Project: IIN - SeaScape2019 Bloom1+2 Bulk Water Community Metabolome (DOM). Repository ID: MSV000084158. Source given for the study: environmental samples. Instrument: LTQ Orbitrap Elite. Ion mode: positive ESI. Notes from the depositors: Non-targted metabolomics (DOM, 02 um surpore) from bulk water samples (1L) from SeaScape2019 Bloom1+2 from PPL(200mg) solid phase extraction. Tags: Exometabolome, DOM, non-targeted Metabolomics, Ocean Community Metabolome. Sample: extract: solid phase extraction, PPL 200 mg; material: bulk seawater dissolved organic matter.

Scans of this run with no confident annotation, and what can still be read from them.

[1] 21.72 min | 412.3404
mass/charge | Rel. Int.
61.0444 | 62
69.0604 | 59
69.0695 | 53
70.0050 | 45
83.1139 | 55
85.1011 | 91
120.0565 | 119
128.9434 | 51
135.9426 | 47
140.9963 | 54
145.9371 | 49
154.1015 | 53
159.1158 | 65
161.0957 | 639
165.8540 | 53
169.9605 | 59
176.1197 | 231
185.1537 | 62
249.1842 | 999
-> Formula candidates: C24H46NO4+, score 0.61. The first would be C24H45NO4 as [M+H]+. If C24H46NO4+: assigned ions: 185.1537 C11H21O2+, 161.0957 C11H13O+, 159.1158 C12H15+, 85.1011 C6H13+, 69.0695 C5H9+.

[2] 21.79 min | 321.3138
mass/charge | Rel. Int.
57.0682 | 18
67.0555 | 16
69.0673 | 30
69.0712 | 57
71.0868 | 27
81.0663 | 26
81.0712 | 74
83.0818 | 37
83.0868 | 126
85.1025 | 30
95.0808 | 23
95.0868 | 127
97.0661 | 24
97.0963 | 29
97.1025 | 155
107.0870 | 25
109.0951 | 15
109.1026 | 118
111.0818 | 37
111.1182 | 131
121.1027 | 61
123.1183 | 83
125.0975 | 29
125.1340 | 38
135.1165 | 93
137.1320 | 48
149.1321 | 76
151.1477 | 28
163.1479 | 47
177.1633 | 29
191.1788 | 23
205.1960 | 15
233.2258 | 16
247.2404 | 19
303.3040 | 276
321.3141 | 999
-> Composition C22H41O+; not identified further. Another ion of the same compound would help confirm this.

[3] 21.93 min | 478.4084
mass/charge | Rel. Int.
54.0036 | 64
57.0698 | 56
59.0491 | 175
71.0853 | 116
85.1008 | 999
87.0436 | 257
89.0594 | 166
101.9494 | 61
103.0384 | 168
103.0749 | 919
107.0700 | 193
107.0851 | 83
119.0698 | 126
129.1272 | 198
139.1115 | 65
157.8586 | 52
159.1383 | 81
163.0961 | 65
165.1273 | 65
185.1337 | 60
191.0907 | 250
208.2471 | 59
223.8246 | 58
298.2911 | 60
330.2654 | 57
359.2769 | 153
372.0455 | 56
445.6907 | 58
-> Formula candidates: C26H56NO6+, score 0.80. The first would be C26H52O6 as [M+NH4]+. If C26H56NO6+: main product ions: 191.0907 C8H15O5+, 165.1273 C11H17O+, 163.0961 C7H15O4+, 159.1383 C9H19O2+, 139.1115 C9H15O+, 129.1272 C8H17O+, 119.0698 C5H11O3+, 107.0851 C8H11+, 107.0700 C4H11O3+, 103.0749 C5H11O2+, 103.0384 C4H7O3+, 87.0436 C4H7O2+, 85.1008 C6H13+, 71.0853 C5H11+, 59.0491 C3H7O+, 57.0698 C4H9+.
